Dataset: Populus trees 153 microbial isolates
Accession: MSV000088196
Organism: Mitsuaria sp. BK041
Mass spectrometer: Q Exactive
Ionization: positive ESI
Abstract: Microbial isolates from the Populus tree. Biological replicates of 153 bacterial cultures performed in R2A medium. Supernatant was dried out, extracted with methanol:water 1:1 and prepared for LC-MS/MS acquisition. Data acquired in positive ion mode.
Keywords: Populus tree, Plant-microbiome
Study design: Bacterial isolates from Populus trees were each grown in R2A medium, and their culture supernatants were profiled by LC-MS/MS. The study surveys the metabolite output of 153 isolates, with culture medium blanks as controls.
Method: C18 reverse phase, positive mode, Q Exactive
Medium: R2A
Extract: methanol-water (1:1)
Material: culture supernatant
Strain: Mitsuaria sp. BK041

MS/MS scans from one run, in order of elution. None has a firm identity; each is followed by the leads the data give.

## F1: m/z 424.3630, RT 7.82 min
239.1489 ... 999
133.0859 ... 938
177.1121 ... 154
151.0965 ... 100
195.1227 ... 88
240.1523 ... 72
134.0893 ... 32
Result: Likely Laureth-5, CCCCCCCCCCCCOCCOCCOCCOCCOCCO or a close isomer (C22H46O6, [M+NH4]+). Confidence 0.79.
Ranked candidates for C22H46O6 [M+NH4]+: 44% Laureth-5, CCCCCCCCCCCCOCCOCCOCCOCCOCCO | 17% CCCCCCCCCCC(C)OCCOCCOCCOCCOCCO | 4% CCCCCCCCCC(CC)OCCOCCOCCOCCOCCO | 3% CCCCCCCC(CCCC)OCCOCCOCCOCCOCCO | 32% other

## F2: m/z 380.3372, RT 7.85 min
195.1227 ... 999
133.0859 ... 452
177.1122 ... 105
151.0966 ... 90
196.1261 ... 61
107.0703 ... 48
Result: Fragments: 195.1227 C8H19O5+, 151.0966 C6H15O4+, 107.0703 C4H11O3+. Tentatively 3,6,9,12-Tetraoxatetracosan-1-ol, CCCCCCCCCCCCOCCOCCOCCOCCO or a related isomer (C20H42O5, [M+NH4]+). Class: Organooxygen compounds. Confidence 0.56.
Ranked candidates for C20H42O5 [M+NH4]+: 56% 3,6,9,12-Tetraoxatetracosan-1-ol, CCCCCCCCCCCCOCCOCCOCCOCCO | 6% 2-[2-[2-[2-(5-methylundecoxy)ethoxy]ethoxy]ethoxy]ethanol, CCCCCCC(C)CCCCOCCOCCOCCOCCO | 5% 2-[2-[2-[2-(3-methylundecoxy)ethoxy]ethoxy]ethoxy]ethanol, CCCCCCCCC(C)CCOCCOCCOCCOCCO | 4% 2-[2-[2-[2-(10-methylundecoxy)ethoxy]ethoxy]ethoxy]ethanol, CC(C)CCCCCCCCCOCCOCCOCCOCCO | 29% other

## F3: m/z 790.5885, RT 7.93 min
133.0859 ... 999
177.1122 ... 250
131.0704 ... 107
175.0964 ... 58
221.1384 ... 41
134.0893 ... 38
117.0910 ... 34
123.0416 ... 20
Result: Main product ions: 221.1384 C10H21O5+, 177.1122 C8H17O4+, 175.0964 C8H15O4+, 131.0704 C6H11O3+. C39H84NO14+; most likely C39H80O14 as [M+NH4]+. No structure assigned. Confidence 0.80.
Ranked candidates for C39H80O14 [M+NH4]+: 29% CCCCCCCCCCCCCOCCOCCOCCOCCOCCOCCOCCOCCOCCOCCOCCOCCOCCO | 11% CC(C)CCCCCCCCCCOCCOCCOCCOCCOCCOCCOCCOCCOCCOCCOCCOCCOCCO | 60% other

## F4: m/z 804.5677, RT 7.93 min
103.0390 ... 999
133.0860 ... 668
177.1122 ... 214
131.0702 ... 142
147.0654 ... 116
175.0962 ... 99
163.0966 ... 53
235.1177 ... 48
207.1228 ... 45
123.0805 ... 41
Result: C39H82NO15+; most likely C39H78O15 as [M+NH4]+. No structure assigned. Confidence 0.89.
Ranked candidates for C39H78O15 [M+NH4]+: 10% CCCCCCCCCCCCCOCCOCCOCCOCCOCCOCCOCCOCCOCCOCCOCCOCCOCC(=O)O | 3% CCCCCCCCCOCCOCCOCCOCCOCCOCCOCCOCCOCCOCCOCCOCCOCC(=O)OC(C)(C)C (in silico) | 87% other

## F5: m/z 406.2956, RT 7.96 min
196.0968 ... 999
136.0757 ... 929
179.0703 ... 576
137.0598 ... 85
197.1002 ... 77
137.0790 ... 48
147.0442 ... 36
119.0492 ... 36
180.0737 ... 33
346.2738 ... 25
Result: Likely methyl 3-(4-hydroxyphenyl)-2-(tetradecanoylamino)propanoate, CCCCCCCCCCCCCC(=O)NC(Cc1ccc(O)cc1)C(=O)OC or a close isomer (C24H39NO4, [M+H]+). Confidence 0.72.
Ranked candidates for C24H39NO4 [M+H]+: 72% methyl 3-(4-hydroxyphenyl)-2-(tetradecanoylamino)propanoate, CCCCCCCCCCCCCC(=O)NC(Cc1ccc(O)cc1)C(=O)OC | 4% CCCCCCC(CCCCCC)C(=O)NC(Cc1ccc(O)cc1)C(=O)OC | 24% other

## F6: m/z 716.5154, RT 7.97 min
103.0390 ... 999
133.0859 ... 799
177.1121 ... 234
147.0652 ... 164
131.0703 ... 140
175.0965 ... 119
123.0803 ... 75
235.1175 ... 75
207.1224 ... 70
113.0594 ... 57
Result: Fragments: 177.1121 C8H17O4+, 147.0652 C6H11O4+, 103.0390 C4H7O3+. C35H74NO13+; most likely C35H70O13 as [M+NH4]+. No structure assigned. Confidence 0.87.
Ranked candidates for C35H70O13 [M+NH4]+: 34% CCCCCCCCCCCCCOCCOCCOCCOCCOCCOCCOCCOCCOCCOCCOCC(=O)O | 4% CCCCCCCCCCCCCOC(=O)COCCOCCOCCOCCOCCOCCOCCOCCOCCOCCO (in silico) | 3% CCCCCCCCCOCCOCCOCCOCCOCCOCCOCCOCCOCCOCCOCC(=O)OC(C)(C)C (in silico) | 59% other

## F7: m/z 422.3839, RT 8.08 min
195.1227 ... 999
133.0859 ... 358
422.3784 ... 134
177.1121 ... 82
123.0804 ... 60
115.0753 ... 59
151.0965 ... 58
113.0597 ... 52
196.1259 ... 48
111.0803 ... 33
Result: Fragments: 195.1227 C8H19O5+, 151.0965 C6H15O4+, 123.0804 C8H11O+, 115.0753 C6H11O2+, 113.0597 C6H9O2+. C23H52NO5+; most likely C23H48O5 as [M+NH4]+. No structure assigned. Confidence 0.84.
Ranked candidates for C23H48O5 [M+NH4]+: 48% 2-[2-[2-(2-pentadecoxyethoxy)ethoxy]ethoxy]ethanol, CCCCCCCCCCCCCCCOCCOCCOCCOCCO | 52% other

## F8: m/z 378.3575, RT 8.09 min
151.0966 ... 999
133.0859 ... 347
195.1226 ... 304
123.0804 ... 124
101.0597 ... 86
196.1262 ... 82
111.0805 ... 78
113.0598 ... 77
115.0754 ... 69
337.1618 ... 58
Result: Tentatively 2-[2-(2-pentadecoxyethoxy)ethoxy]ethanol, CCCCCCCCCCCCCCCOCCOCCOCCO or a related isomer (C21H44O4, [M+NH4]+). Confidence 0.52.
Ranked candidates for C21H44O4 [M+NH4]+: 52% 2-[2-(2-pentadecoxyethoxy)ethoxy]ethanol, CCCCCCCCCCCCCCCOCCOCCOCCO | 48% other

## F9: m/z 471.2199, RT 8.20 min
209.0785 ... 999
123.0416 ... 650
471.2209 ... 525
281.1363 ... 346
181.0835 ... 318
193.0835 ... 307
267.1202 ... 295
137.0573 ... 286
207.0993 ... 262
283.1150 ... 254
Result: Formula candidates: C21H36NaO10+, score 0.32. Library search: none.

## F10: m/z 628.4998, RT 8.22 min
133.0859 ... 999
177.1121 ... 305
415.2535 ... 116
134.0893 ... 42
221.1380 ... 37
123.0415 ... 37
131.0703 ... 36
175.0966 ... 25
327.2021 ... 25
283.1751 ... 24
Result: Fragments: 415.2535 C18H39O10+, 177.1121 C8H17O4+. Tentatively CCCCCCCCCCCCCCOCCOCCOCCOCCOCCOCCOCCOCCOCCO or a related isomer (C32H66O10, [M+NH4]+). Confidence 0.52.
Ranked candidates for C32H66O10 [M+NH4]+: 52% CCCCCCCCCCCCCCOCCOCCOCCOCCOCCOCCOCCOCCOCCO | 48% other

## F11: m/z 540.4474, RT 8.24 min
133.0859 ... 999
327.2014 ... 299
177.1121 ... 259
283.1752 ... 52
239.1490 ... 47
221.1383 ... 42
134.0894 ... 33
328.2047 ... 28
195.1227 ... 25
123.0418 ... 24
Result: Fragments: 327.2014 C14H31O8+, 283.1752 C12H27O7+. Tentatively CCCCCCCCCCCCCCOCCOCCOCCOCCOCCOCCOCCO or a related isomer (C28H58O8, [M+NH4]+). Confidence 0.51.
Ranked candidates for C28H58O8 [M+NH4]+: 51% CCCCCCCCCCCCCCOCCOCCOCCOCCOCCOCCOCCO | 3% CCCCCCCCCCCCC(C)OCCOCCOCCOCCOCCOCCOCCO (in silico) | 46% other

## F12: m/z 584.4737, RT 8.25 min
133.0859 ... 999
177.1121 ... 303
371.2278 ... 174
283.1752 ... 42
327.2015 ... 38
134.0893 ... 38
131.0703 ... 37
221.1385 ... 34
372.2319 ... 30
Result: Peaks explained: 371.2278 C16H35O9+, 177.1121 C8H17O4+. Tentative composition C30H66NO9+. Confidence 0.66.
Ranked candidates for C30H62O9 [M+NH4]+: 47% CCCCCCCCCCCCCCOCCOCCOCCOCCOCCOCCOCCOCCO | 53% other

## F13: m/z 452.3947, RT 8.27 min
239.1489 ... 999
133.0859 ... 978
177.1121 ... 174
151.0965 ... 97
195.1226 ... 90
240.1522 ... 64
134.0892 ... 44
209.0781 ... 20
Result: C24H54NO6+; most likely C24H50O6 as [M+NH4]+. No structure assigned. Confidence 0.75.
Ranked candidates for C24H50O6 [M+NH4]+: 30% CCCCCCCCCCCCCCOCCOCCOCCOCCOCCO | 5% CCCCCCCCCCCCC(C)OCCOCCOCCOCCOCCO (in silico) | 65% other

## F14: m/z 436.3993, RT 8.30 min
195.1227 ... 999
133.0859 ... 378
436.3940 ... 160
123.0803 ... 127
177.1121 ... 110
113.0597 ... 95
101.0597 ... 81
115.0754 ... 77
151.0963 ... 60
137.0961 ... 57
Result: Tentatively 2-[2-[2-(2-hexadecoxyethoxy)ethoxy]ethoxy]ethanol, CCCCCCCCCCCCCCCCOCCOCCOCCOCCO or a related isomer (C24H50O5, [M+NH4]+). Confidence 0.67.
Ranked candidates for C24H50O5 [M+NH4]+: 67% 2-[2-[2-(2-hexadecoxyethoxy)ethoxy]ethoxy]ethanol, CCCCCCCCCCCCCCCCOCCOCCOCCOCCO | 33% other

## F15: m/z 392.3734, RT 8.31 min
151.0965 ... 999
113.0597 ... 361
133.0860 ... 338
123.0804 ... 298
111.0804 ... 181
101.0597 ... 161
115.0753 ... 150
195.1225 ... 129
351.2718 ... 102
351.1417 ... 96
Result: Tentative composition C22H50NO4+. Confidence 0.68.
Ranked candidates for C22H46O4 [M+NH4]+: 32% 2-[2-(2-hexadecoxyethoxy)ethoxy]ethanol, CCCCCCCCCCCCCCCCOCCOCCOCCO | 68% other

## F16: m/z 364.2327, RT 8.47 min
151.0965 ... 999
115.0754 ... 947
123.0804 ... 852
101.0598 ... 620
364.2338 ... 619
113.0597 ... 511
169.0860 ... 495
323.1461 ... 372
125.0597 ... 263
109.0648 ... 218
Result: C17H34NO7+; most likely C17H30O7 as [M+NH4]+. No structure assigned. Confidence 0.86.

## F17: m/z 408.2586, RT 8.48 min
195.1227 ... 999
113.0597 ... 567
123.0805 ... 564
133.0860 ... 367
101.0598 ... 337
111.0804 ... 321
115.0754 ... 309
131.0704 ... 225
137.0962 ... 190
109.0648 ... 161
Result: Formula candidates: C19H38NO8+, score 0.67. Top candidate: [M+NH4]+ of C19H34O8. Assuming C19H38NO8+: fragments: 195.1227 C8H19O5+, 123.0805 C8H11O+, 113.0597 C6H9O2+. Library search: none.

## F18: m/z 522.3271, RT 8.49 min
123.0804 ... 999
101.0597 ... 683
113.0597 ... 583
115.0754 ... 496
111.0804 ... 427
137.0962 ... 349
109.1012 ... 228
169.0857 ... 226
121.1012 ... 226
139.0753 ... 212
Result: Tentative composition C25H48NO10+. Confidence 0.52.

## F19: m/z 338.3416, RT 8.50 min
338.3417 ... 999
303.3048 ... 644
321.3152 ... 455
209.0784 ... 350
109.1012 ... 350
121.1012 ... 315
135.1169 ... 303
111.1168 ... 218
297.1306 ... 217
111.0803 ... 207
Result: Losses from the precursor: NH3 to 321.3152, H2O + NH3 to 303.3048. Tentatively the lipid FA 22:1 amide (C22H43NO, [M+H]+). Confidence 0.58.

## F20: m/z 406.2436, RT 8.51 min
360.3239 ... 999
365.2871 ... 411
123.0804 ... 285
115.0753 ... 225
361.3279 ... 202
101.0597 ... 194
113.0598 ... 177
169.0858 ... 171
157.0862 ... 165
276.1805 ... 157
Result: Tentative composition C19H36NO8+. This spectrum alone may not be enough to confirm it. Confidence 0.63.

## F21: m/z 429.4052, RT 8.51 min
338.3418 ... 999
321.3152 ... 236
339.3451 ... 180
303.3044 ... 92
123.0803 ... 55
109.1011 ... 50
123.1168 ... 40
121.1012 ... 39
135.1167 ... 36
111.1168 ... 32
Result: Losses from the precursor: C3H9NO2 to 338.3418. Fragments: 338.3418 C22H44NO+, 321.3152 C22H41O+, 303.3044 C22H39+, 123.0803 C8H11O+. Tentative composition C25H53N2O3+. Confidence 0.75.

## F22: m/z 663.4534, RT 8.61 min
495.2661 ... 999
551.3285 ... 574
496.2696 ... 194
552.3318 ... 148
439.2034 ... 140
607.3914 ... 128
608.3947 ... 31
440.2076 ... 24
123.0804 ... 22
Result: Losses from the precursor: C4H8 to 607.3914. [M+H]+ of C42H63O4P, probably Tris(2,4-di-tert-butylphenyl)phosphate, CC(C)(C)c1ccc(OP(=O)(Oc2ccc(C(C)(C)C)cc2C(C)(C)C)Oc2ccc(C(C)(C)C)cc2C(C)(C)C)c(C(C)(C)C)c1. Confidence 0.84.
Ranked candidates for C42H63O4P [M+H]+: 84% Tris(2,4-di-tert-butylphenyl)phosphate, CC(C)(C)c1ccc(OP(=O)(Oc2ccc(C(C)(C)C)cc2C(C)(C)C)Oc2ccc(C(C)(C)C)cc2C(C)(C)C)c(C(C)(C)C)c1 | 16% other

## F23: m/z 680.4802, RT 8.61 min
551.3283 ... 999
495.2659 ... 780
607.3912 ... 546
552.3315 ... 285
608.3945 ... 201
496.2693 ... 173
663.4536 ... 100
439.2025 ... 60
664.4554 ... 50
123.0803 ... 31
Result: Losses from the precursor: NH3 to 663.4536. Fragments: 607.3912 C38H56O4P+, 551.3283 C34H48O4P+, 495.2659 C30H40O4P+. [M+NH4]+ of C42H63O4P, probably Tris(2,4-di-tert-butylphenyl)phosphate, CC(C)(C)c1ccc(OP(=O)(Oc2ccc(C(C)(C)C)cc2C(C)(C)C)Oc2ccc(C(C)(C)C)cc2C(C)(C)C)c(C(C)(C)C)c1. Confidence 0.80.
Ranked candidates for C42H63O4P [M+NH4]+: 80% Tris(2,4-di-tert-butylphenyl)phosphate, CC(C)(C)c1ccc(OP(=O)(Oc2ccc(C(C)(C)C)cc2C(C)(C)C)Oc2ccc(C(C)(C)C)cc2C(C)(C)C)c(C(C)(C)C)c1 | 20% other

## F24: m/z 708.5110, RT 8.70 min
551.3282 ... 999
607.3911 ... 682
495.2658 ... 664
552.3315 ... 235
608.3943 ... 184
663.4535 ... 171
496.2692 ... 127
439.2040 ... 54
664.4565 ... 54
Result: Losses from the precursor: C2H7N to 663.4535. Formula candidates: C44H71NO4P+, score 0.11. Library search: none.

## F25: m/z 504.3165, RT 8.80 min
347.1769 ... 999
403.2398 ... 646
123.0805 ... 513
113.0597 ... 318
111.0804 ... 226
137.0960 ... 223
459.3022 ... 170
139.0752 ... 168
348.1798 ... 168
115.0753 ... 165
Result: By mass alone: 123.0805 C8H11O+, 113.0597 C6H9O2+, 111.0804 C7H11O+. Formula: undetermined. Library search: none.

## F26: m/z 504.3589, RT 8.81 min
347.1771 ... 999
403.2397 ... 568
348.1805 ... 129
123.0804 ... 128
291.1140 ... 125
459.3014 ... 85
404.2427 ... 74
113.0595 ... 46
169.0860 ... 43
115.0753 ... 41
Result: By mass alone: 123.0804 C8H11O+. Formula candidates: C32H46N3O2+, score 0.42. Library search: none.

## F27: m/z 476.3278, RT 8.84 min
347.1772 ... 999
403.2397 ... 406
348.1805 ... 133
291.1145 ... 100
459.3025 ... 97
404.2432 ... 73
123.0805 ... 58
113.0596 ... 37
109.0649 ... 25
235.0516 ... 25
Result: [M+NH4]+ of C28H43O3P; best candidate, uncertain: bis(2,4-ditert-butylphenyl) hydrogen phosphite, CC(C)(C)c1ccc(OP(O)Oc2ccc(C(C)(C)C)cc2C(C)(C)C)c(C(C)(C)C)c1. Confidence 0.56.
Ranked candidates for C28H43O3P [M+NH4]+: 56% bis(2,4-ditert-butylphenyl) hydrogen phosphite, CC(C)(C)c1ccc(OP(O)Oc2ccc(C(C)(C)C)cc2C(C)(C)C)c(C(C)(C)C)c1 | 44% other

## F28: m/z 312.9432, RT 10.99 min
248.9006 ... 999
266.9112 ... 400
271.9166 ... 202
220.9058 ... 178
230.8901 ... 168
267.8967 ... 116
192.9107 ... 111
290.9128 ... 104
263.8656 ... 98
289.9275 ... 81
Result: Reads as inorganic or metal-containing ion. Confidence 0.80.

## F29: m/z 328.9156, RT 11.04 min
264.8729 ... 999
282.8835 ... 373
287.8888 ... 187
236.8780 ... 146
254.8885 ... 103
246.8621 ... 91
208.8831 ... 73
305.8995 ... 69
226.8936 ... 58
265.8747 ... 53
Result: Reads as inorganic or metal-containing ion. Confidence 0.80.
